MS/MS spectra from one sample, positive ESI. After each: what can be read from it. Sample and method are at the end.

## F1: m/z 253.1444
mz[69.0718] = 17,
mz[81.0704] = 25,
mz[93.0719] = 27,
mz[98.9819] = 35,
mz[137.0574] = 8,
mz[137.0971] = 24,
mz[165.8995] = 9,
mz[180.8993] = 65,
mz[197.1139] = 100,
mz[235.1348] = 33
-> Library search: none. Formula: undetermined. Neutral losses: H2O to 235.1348. Small ions: 137.0971 C9H13O+, 81.0704 C6H9+. tR 1406 s.

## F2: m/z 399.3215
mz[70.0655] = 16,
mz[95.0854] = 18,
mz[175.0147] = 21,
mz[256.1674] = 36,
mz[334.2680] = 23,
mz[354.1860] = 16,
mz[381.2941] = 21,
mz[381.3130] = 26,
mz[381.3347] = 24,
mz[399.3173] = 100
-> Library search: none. Formula: undetermined. Neutral losses: H2O to 381.3130. Small ions: 95.0854 C7H11+, 70.0655 C4H8N+. tR 1456 s.

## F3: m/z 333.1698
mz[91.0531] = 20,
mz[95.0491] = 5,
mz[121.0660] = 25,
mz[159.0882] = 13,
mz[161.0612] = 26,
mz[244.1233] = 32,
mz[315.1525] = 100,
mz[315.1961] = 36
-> Best ion formula, uncertain: C19H25O5+. This spectrum alone may not be enough to confirm it. tR 1394 s.

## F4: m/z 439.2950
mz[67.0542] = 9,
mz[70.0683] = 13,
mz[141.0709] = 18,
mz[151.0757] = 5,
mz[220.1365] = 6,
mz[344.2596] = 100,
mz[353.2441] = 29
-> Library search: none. Formula: undetermined. Small ions: 141.0709 C11H9+, 67.0542 C5H7+. tR 1465 s.

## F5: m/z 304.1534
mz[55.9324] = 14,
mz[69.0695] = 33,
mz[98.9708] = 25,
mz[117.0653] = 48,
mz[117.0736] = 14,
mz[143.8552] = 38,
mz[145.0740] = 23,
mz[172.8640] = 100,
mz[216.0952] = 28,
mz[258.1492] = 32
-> Best ion formula, uncertain: C17H22NO4+. Some main peaks are unassigned, so the spectrum may be mixed. tR 1441 s.

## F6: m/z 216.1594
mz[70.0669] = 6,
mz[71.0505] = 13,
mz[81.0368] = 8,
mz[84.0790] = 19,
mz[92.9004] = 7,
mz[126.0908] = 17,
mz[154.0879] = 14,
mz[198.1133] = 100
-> Best ion formula, uncertain: C11H22NO3+. This spectrum alone may not be enough to confirm it. Some main peaks are unassigned, so the spectrum may be mixed. tR 1395 s.

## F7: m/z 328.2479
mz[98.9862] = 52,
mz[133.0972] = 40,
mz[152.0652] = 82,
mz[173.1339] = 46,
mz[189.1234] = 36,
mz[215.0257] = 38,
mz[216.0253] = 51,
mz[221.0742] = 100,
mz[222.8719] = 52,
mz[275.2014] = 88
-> Best ion formula, uncertain: C18H34NO4+. tR 1449 s.

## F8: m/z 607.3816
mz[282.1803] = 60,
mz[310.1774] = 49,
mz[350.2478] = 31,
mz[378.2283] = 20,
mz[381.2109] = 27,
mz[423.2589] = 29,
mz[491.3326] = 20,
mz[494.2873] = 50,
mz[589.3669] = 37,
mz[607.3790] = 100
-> Likely formula C30H50N6O7 ([M+H]+, ion C30H51N6O7+). Likely class: Carboxylic acids and derivatives. (p = 0.74). tR 1413 s.
Peak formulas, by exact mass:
  607.3790: C30H51N6O7+ precursor
  494.2873: C25H40N3O7+
  491.3326: C25H43N6O4+
  378.2283: C21H32NO5+
  350.2478: C24H32NO+
  310.1774: C15H24N3O4+
Candidates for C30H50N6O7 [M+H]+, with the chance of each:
  fusahexin, CC(C)CC1NC(=O)C(C)NC(=O)C(CC(C)C)NC(=O)C(CC(C)C)NC(=O)C2CCC3OC(C)C(NC1=O)C(=O)N32 0.38
  other 0.62

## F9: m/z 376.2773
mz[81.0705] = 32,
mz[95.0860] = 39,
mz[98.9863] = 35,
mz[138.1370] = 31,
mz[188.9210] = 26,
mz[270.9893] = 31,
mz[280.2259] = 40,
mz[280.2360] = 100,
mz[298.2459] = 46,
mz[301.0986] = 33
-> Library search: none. Formula: undetermined. Small ions: 95.0860 C7H11+, 81.0705 C6H9+. tR 1489 s.

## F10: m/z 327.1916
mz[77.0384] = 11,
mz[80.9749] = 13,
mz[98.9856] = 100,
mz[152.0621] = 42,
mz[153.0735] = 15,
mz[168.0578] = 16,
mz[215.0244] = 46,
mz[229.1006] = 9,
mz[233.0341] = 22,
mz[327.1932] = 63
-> Best ion formula, uncertain: C19H28NaO3+. tR 1438 s.

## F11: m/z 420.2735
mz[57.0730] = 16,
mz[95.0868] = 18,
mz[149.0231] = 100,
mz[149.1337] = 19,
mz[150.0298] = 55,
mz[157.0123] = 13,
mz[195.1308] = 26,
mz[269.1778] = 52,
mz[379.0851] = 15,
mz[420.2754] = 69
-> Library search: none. Formula: undetermined. Small ions: 149.1337 C11H17+, 95.0868 C7H11+. tR 1448 s.

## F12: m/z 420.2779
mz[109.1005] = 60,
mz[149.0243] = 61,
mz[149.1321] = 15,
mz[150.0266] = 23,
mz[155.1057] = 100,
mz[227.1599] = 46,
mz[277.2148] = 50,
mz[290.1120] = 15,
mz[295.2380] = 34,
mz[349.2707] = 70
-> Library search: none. Formula: undetermined. Small ions: 149.1321 C11H17+. tR 1419 s.

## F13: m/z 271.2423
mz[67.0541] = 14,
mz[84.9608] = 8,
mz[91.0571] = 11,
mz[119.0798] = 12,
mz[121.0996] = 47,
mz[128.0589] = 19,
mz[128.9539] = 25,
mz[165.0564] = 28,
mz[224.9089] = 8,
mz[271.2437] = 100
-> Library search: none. Formula: undetermined. Small ions: 67.0541 C5H7+. tR 1422 s.

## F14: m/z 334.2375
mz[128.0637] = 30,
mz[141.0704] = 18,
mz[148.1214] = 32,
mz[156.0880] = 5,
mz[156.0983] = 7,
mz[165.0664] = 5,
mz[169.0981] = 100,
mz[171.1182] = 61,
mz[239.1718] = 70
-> Best ion formula, uncertain: C20H32NO3+. Some main peaks are unassigned, so the spectrum may be mixed. tR 1433 s.

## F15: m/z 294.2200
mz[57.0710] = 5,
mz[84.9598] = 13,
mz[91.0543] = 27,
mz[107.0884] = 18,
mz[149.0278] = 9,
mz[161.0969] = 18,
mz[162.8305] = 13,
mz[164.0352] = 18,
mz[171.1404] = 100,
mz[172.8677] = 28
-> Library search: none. Formula: undetermined. Small ions: 91.0543 C7H7+, 57.0710 C4H9+. tR 1481 s.

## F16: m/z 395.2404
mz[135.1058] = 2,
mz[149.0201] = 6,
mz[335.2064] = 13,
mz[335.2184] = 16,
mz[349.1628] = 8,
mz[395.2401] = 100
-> Best ion formula, uncertain: C20H36NaO6+. tR 1451 s.

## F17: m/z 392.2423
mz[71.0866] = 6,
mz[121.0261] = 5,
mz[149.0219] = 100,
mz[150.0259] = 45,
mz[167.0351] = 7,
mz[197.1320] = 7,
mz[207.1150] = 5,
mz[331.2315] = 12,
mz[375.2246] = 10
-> Best ion formula, uncertain: C22H34NO5+. This spectrum alone may not be enough to confirm it. tR 1446 s.

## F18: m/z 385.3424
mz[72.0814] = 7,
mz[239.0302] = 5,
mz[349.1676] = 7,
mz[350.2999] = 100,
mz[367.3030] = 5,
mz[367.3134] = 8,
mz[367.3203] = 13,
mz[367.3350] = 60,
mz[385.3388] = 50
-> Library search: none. Formula: undetermined. Neutral losses: H2O to 367.3350. Small ions: 72.0814 C4H10N+. tR 1476 s.

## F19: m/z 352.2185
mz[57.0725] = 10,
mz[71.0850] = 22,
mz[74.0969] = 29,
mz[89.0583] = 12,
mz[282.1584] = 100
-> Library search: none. Formula: undetermined. Small ions: 74.0969 C4H12N+, 71.0850 C5H11+. tR 1424 s.

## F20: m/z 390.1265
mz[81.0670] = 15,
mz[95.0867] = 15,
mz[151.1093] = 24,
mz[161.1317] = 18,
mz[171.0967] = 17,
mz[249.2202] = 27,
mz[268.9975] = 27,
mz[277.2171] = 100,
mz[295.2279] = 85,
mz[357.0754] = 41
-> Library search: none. Formula: undetermined. Small ions: 95.0867 C7H11+. tR 1420 s.

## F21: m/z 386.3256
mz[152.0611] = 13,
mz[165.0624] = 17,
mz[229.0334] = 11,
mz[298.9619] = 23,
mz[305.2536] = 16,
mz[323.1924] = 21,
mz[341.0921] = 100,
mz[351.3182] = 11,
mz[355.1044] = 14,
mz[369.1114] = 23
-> Best ion formula, uncertain: C22H44NO4+. Some main peaks are unassigned, so the spectrum may be mixed. tR 1471 s.

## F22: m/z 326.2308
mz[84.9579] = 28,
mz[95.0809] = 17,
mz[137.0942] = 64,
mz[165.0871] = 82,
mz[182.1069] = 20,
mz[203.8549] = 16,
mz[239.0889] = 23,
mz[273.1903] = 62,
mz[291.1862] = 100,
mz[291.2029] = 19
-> Best ion formula, uncertain: C18H32NO4+. Some main peaks are unassigned, so the spectrum may be mixed. tR 1487 s.

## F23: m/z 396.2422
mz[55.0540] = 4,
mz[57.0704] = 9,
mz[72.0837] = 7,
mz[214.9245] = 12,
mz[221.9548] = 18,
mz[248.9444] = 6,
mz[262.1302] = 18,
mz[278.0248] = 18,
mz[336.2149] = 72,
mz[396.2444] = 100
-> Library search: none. Formula: undetermined. Small ions: 57.0704 C4H9+, 55.0540 C4H7+. tR 1483 s.

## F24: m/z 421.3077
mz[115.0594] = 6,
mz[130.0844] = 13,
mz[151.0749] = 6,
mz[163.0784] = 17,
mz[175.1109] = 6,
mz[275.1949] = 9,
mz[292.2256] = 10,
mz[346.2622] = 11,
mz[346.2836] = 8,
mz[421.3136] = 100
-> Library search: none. Formula: undetermined. tR 1464 s.

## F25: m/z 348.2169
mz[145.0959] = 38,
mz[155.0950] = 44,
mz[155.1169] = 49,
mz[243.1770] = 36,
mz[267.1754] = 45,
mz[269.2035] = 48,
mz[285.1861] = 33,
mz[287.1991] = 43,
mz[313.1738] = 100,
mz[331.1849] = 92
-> Composition C20H30NO4+; not identified further. Some main peaks are unassigned, so the spectrum may be mixed. tR 1405 s.

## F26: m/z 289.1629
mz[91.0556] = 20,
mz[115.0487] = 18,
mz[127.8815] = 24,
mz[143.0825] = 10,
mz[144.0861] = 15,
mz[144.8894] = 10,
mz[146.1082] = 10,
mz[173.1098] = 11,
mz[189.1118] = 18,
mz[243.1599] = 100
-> Composition C17H22NO3+; not identified further. The selected precursor is its M+1 isotope peak. tR 1410 s.

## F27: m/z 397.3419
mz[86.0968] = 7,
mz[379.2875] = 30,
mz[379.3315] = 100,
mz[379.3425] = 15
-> Best ion formula, uncertain: C23H45N2O3+. (p = 0.85). tR 1393 s.
Peak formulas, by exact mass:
  379.3315: C23H43N2O2+ (H2O lost)
  86.0968: C5H12N+

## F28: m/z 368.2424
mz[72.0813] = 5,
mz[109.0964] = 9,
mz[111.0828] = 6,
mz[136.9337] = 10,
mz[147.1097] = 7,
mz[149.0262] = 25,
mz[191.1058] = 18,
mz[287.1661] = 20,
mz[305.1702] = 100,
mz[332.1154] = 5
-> Best ion formula, uncertain: C20H34NO5+. tR 1461 s.

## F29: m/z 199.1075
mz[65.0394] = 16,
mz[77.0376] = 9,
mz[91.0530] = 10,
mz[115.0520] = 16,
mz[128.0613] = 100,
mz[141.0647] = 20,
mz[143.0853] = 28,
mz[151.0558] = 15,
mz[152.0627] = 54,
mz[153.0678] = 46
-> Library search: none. Formula: undetermined. Small ions: 65.0394 C5H5+. tR 1395 s.

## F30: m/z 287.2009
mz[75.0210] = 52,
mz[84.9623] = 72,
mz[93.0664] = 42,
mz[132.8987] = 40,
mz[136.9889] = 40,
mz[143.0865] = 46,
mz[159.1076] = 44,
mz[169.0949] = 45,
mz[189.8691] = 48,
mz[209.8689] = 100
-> Best ion formula, uncertain: C19H27O2+. Another ion of the same compound would help confirm this. Some main peaks are unassigned, so the spectrum may be mixed. tR 1438 s.

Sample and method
Source given for the study: vinegar
Acquired on: Agilent 5977B,  TripleTOF5600
This injection: material: commercial vinegar
Dataset: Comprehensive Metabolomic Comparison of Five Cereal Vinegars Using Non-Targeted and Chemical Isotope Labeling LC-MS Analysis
